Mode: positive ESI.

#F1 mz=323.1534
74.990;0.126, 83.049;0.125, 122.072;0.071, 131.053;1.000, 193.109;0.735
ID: Fragments with one fitting formula: 122.072 C6H8N3+, 83.049 C5H7O+. Tentative formulas, best first: C15H23N4O2S+, score 0.73. Top candidate: [M+H]+ of C15H22N4O2S. Observed at 140 s.

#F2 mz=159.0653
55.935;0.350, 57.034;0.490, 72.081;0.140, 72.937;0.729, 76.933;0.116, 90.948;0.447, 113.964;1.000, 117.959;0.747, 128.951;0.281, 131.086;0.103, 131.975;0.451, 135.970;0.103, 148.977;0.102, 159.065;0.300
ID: Ion formula probably C7H11O4+. This scan alone may not settle the call. Some main peaks are unassigned, so the spectrum may be mixed. Observed at 149 s.

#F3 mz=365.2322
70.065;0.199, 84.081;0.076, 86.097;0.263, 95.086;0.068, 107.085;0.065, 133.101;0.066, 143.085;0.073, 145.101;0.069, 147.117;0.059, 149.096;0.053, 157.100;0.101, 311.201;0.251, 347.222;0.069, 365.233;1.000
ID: Neutral losses: H2O to 347.222, 3 H2O to 311.201. Fragments with one fitting formula: 145.101 C11H13+, 143.085 C11H11+, 133.101 C10H13+, 107.085 C8H11+, 95.086 C7H11+, 86.097 C5H12N+, 84.081 C5H10N+, 70.065 C4H8N+. Observed at 143 s.

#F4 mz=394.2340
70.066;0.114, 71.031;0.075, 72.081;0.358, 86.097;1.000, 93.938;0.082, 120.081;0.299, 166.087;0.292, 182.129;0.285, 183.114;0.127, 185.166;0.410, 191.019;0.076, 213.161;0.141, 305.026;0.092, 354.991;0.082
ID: Assigned ions: 185.166 C10H21N2O+, 86.097 C5H12N+. Likely formula C20H31N3O5 ([M+H]+, ion C20H32N3O5+). Class: Polypeptides. Confidence 0.93. Observed at 143 s.
Ranked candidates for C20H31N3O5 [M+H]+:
Ile-Val-Tyr, CCC(C)C(N)C(=O)NC(C(=O)NC(Cc1ccc(O)cc1)C(=O)O)C(C)C (0.06)
Val-Ile-Tyr, CCC(C)C(NC(=O)C(N)C(C)C)C(=O)NC(Cc1ccc(O)cc1)C(=O)O (0.05)
not listed (0.89)

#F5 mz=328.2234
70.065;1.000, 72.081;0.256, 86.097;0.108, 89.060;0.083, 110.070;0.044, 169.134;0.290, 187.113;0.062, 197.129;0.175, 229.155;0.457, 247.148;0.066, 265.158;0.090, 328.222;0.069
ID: Tentatively Diprotin B, CC(C)CC(NC(=O)C1CCCN1C(=O)C(N)C(C)C)C(=O)O or a related isomer (C16H29N3O4, [M+H]+). Confidence 0.52. Observed at 141 s.
Ranked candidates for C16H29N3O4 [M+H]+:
Diprotin B, CC(C)CC(NC(=O)C1CCCN1C(=O)C(N)C(C)C)C(=O)O (0.30)
CCC(C)C(NC(=O)C1CCCN1C(=O)C(N)C(C)C)C(=O)O (0.11)
not listed (0.59)

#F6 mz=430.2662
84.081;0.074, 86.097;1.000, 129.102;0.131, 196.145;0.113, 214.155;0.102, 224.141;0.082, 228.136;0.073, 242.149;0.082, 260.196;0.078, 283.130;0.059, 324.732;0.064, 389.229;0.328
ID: Ion formula probably C19H36N5O6+. Another ion of the same compound would help confirm this. Confidence 0.62. Observed at 147 s.

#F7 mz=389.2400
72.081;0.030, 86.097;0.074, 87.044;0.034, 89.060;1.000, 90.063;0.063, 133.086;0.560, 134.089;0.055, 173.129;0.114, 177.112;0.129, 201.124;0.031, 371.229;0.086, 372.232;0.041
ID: Likely formula C17H32N4O6 ([M+H]+, ion C17H33N4O6+). Class: Polypeptides. This scan alone may not settle the call. Confidence 0.89. Observed at 147 s.
Ranked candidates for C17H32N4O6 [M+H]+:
CC(C)CC(NC(=O)C(N)CO)C(=O)NC(CC(C)C)C(=O)NCC(=O)O (in silico) (0.10)
not listed (0.90)

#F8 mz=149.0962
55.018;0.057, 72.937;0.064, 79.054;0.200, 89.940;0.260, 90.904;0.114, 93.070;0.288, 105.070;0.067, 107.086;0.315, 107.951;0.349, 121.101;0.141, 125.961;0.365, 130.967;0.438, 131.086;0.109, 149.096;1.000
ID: Neutral losses: H2O to 131.086, CO to 121.101, C2H2O to 107.086. Ion formula C10H13O+; adduct and structure open. Observed at 142 s.

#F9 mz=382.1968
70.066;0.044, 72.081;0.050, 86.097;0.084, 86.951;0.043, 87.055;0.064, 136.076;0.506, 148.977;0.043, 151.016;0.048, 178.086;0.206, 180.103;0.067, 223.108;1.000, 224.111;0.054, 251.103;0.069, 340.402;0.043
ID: Tentatively Ser-Tyr-Ile, CCC(C)C(NC(=O)C(Cc1ccc(O)cc1)NC(=O)C(N)CO)C(=O)O or a related isomer (C18H27N3O6, [M+H]+). Confidence 0.51. Observed at 147 s.
Ranked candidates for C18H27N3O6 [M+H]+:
Ser-Tyr-Ile, CCC(C)C(NC(=O)C(Cc1ccc(O)cc1)NC(=O)C(N)CO)C(=O)O (0.17)
Ser-Tyr-Leu, CC(C)CC(NC(=O)C(Cc1ccc(O)cc1)NC(=O)C(N)CO)C(=O)O (0.13)
not listed (0.70)

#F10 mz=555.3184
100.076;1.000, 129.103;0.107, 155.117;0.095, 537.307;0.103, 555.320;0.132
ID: Neutral losses: H2O to 537.307. Ion formula probably C30H43N4O6+. This scan alone may not settle the call. Confidence 0.69. Observed at 149 s.

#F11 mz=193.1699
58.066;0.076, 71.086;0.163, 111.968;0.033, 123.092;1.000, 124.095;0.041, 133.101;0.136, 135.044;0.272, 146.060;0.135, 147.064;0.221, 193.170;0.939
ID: Fragments: 133.101 C10H13+, 123.092 C7H11N2+, 71.086 C5H11+. Ion formula probably C12H21N2+. Confidence 0.88. Observed at 140 s.

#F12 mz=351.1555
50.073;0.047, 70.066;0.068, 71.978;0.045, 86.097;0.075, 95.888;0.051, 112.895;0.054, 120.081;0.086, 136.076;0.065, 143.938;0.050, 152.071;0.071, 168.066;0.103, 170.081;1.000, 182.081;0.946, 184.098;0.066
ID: Fragments with one fitting formula: 170.081 C8H12NO3+, 168.066 C8H10NO3+, 152.071 C8H10NO2+, 136.076 C8H10NO+, 120.081 C8H10N+, 86.097 C5H12N+, 70.066 C4H8N+. Tentative formulas, best first: C17H23N2O6+, score 0.29. Observed at 146 s.

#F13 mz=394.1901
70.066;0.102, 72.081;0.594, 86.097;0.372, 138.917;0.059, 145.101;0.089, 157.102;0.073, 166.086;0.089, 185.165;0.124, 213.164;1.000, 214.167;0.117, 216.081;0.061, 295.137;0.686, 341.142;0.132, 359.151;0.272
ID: Fragments with one fitting formula: 145.101 C11H13+, 86.097 C5H12N+, 72.081 C4H10N+, 70.066 C4H8N+. Observed at 150 s.

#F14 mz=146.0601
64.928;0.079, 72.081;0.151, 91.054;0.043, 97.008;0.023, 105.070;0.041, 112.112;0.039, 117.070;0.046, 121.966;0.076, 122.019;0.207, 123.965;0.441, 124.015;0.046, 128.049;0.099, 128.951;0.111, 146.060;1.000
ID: Neutral losses: H2O to 128.049. Peaks explained: 128.049 C9H6N+, 91.054 C7H7+. Ion formula probably C9H8NO+. Observed at 138 s.

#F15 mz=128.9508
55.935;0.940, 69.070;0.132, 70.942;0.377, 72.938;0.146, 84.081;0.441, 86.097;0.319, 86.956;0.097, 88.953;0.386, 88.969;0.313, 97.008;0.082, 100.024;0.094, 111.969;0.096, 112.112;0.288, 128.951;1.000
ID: Likely inorganic or metal-containing ion. Confidence 0.80. Observed at 135 s.

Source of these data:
Organism: Rattus norvegicus
Mass spectrometer: Q Exactive
Study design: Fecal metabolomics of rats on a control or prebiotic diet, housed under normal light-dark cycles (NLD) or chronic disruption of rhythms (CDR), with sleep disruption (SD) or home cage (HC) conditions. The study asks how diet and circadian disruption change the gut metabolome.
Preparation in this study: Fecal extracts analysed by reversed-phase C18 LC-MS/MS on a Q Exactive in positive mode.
Setting: chronic disruption of rhythms
Material: feces
Treatment: prebiotic diet
Title: ONR Primary - Rat - fecal
